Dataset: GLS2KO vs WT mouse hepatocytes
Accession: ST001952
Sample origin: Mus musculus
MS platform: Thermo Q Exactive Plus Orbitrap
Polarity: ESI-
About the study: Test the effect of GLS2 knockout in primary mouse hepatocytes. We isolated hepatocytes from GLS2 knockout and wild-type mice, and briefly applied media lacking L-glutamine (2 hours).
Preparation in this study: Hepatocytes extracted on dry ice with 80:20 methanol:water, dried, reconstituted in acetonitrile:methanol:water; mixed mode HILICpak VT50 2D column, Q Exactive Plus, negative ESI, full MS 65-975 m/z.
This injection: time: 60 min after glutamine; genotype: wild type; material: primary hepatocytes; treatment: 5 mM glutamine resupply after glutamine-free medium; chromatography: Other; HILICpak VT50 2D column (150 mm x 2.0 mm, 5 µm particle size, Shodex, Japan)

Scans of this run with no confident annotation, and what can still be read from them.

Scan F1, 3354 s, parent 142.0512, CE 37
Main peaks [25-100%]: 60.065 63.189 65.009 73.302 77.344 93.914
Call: Best ion formula, uncertain: C6H8NO3-. Some main peaks are unassigned, so the spectrum may be mixed.

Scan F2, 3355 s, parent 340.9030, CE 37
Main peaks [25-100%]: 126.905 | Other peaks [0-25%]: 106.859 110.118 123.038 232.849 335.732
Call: Reads as inorganic or metal-containing ion.

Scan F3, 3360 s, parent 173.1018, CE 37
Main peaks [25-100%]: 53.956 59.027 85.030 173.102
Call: Best ion formula, uncertain: C8H14NO3-. The selected precursor is its M+1 isotope peak.
